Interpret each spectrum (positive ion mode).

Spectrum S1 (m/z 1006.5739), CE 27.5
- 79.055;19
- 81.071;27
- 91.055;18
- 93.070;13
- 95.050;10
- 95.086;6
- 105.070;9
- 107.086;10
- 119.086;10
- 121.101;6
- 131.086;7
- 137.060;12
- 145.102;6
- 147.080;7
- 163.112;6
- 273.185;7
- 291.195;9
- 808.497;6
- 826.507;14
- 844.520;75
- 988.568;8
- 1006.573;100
Tentative composition C53H84NO17+. Estimated probability 0.59.
Peak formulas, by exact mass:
- 79.055 = C6H7+
- 81.071 = C6H9+
- 91.055 = C7H7+
- 93.070 = C7H9+
- 95.050 = C6H7O+
- 95.086 = C7H11+
- 105.070 = C8H9+
- 107.086 = C8H11+
- 119.086 = C9H11+
- 121.101 = C9H13+
- 131.086 = C10H11+
- 137.060 = C8H9O2+
- 145.102 = C11H13+
- 147.080 = C10H11O+
- 163.112 = C11H15O+
- 273.185 = C18H25O2+
- 291.195 = C18H27O3+
- 826.507 = C44H74O14+•
- 844.520 = C47H74NO12+
- 1006.573 = C53H84NO17+ precursor

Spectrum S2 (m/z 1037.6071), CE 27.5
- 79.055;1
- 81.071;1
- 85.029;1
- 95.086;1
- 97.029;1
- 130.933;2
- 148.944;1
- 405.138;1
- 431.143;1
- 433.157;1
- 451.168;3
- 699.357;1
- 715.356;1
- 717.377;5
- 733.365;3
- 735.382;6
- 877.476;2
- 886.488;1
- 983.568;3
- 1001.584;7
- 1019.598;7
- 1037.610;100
Neutral losses: H2O to 1019.598. By mass alone: 97.029 C5H5O2+, 95.086 C7H11+, 79.055 C6H7+.

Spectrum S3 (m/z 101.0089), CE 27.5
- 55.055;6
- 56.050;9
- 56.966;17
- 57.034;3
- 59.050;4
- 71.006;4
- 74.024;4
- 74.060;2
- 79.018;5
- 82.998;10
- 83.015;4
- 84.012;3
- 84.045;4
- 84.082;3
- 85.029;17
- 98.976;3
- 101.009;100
Neutral losses: H2O to 82.998.

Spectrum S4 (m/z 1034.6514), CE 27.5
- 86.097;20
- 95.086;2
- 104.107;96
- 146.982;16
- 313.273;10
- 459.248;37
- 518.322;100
By mass alone: 104.107 C5H14NO+, 86.097 C5H12N+. Commonly read as 104.107 (choline), though other structures fit.

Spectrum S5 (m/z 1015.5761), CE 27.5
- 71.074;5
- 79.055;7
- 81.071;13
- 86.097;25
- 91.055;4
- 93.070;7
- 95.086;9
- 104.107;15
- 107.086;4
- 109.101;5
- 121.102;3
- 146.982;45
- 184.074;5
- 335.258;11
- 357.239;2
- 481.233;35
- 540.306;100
By mass alone: 104.107 C5H14NO+, 95.086 C7H11+, 93.070 C7H9+.

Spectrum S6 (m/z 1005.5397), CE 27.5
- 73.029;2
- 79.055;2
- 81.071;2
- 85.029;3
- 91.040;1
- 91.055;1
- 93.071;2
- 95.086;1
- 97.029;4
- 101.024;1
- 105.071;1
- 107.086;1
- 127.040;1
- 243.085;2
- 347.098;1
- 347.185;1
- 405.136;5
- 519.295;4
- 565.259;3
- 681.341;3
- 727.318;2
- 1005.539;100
By mass alone: 107.086 C8H11+, 105.071 C8H9+, 85.029 C4H5O2+.

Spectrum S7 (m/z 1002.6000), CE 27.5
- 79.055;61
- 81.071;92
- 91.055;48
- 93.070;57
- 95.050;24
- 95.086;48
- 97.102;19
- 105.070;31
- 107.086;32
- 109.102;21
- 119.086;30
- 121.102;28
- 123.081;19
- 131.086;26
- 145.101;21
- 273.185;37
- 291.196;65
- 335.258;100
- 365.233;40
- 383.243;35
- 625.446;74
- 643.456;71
C51H88NO18+; most likely C51H84O18 as [M+NH4]+. No structure assigned. Estimated probability 0.79.
Peak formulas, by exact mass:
- 79.055 = C6H7+
- 81.071 = C6H9+
- 91.055 = C7H7+
- 93.070 = C7H9+
- 95.050 = C6H7O+
- 95.086 = C7H11+
- 97.102 = C7H13+
- 105.070 = C8H9+
- 107.086 = C8H11+
- 109.102 = C8H13+
- 119.086 = C9H11+
- 121.102 = C9H13+
- 123.081 = C8H11O+
- 131.086 = C10H11+
- 145.101 = C11H13+
- 273.185 = C18H25O2+
- 291.196 = C18H27O3+
- 335.258 = C21H35O3+
- 365.233 = C21H33O5+
- 383.243 = C21H35O6+
- 625.446 = C39H61O6+
- 643.456 = C39H63O7+

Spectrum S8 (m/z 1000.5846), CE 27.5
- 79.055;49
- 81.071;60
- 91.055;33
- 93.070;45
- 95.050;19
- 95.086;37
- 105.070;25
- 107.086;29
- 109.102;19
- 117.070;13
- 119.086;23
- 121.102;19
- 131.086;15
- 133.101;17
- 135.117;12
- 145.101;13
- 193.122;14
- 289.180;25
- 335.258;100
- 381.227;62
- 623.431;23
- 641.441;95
Tentative composition C51H86NO18+. Estimated probability 0.63.
Peak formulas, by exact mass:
- 79.055 = C6H7+
- 81.071 = C6H9+
- 91.055 = C7H7+
- 93.070 = C7H9+
- 95.050 = C6H7O+
- 95.086 = C7H11+
- 105.070 = C8H9+
- 107.086 = C8H11+
- 109.102 = C8H13+
- 117.070 = C9H9+
- 119.086 = C9H11+
- 121.102 = C9H13+
- 131.086 = C10H11+
- 133.101 = C10H13+
- 135.117 = C10H15+
- 145.101 = C11H13+
- 193.122 = C12H17O2+
- 289.180 = C18H25O3+
- 335.258 = C21H35O3+
- 381.227 = C21H33O6+
- 623.431 = C39H59O6+
- 641.441 = C39H61O7+

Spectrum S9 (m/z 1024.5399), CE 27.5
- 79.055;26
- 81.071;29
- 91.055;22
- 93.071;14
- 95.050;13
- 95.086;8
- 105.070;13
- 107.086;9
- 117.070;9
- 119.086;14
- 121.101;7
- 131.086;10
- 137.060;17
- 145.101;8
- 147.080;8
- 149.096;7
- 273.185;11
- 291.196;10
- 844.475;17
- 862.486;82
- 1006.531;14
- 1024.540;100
Neutral losses: H2O to 1006.531. By mass alone: 149.096 C10H13O+, 145.101 C11H13+, 131.086 C10H11+, 121.101 C9H13+, 119.086 C9H11+, 117.070 C9H9+, 107.086 C8H11+, 105.070 C8H9+, 95.086 C7H11+, 95.050 C6H7O+, 91.055 C7H7+, 81.071 C6H9+. Commonly read as 91.055 (benzyl or tropylium), though other structures fit.

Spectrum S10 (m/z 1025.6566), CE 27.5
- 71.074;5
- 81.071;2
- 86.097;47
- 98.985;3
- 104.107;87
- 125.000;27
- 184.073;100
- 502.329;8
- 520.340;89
By mass alone: 104.107 C5H14NO+, 86.097 C5H12N+. Commonly read as 104.107 (choline), though other structures fit.

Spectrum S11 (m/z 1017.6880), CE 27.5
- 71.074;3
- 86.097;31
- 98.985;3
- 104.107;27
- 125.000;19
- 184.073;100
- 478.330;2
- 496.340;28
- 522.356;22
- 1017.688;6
By mass alone: 104.107 C5H14NO+, 86.097 C5H12N+. Commonly read as 104.107 (choline), though other structures fit.

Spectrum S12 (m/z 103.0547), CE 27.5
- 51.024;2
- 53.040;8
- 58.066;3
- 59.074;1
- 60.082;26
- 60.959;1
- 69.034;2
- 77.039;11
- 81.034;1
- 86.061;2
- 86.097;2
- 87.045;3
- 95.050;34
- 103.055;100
Tentative composition C8H7+. The call may need more than this one scan.

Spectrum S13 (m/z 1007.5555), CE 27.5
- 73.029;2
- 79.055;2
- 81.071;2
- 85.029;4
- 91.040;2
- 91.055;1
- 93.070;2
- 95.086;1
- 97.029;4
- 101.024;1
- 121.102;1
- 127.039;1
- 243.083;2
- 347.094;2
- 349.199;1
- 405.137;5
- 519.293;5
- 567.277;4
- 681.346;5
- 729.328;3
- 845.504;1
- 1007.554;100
Tentative composition C51H84NaO18+. Estimated probability 0.63.
Peak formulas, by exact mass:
- 73.029 = C3H5O2+
- 79.055 = C6H7+
- 81.071 = C6H9+
- 85.029 = C4H5O2+
- 91.040 = C3H7O3+
- 91.055 = C7H7+
- 93.070 = C7H9+
- 95.086 = C7H11+
- 97.029 = C5H5O2+
- 101.024 = C4H5O3+
- 121.102 = C9H13+
- 127.039 = C6H7O3+
- 243.083 = C9H16NaO6+
- 347.094 = C12H20NaO10+
- 349.199 = C18H30NaO5+
- 405.137 = C15H26NaO11+
- 519.293 = C27H44NaO8+
- 567.277 = C27H44NaO11+
- 681.346 = C33H54NaO13+
- 845.504 = C45H74NaO13+
- 1007.554 = C51H84NaO18+ precursor

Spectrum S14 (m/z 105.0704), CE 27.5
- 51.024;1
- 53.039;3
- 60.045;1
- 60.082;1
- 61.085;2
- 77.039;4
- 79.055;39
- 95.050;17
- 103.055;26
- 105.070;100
Ion formula C8H9+; adduct and structure open.

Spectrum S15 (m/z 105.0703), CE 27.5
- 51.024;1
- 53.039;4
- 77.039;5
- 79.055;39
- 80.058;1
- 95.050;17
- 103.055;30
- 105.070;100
Ion formula C8H9+; adduct and structure open.

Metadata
Organism listed for the study: Sagittaria trifolia
MS platform: Q Exactive
Title: Reference metabolome of Sagittaria trifolia, several tissues, redundant spectra removed
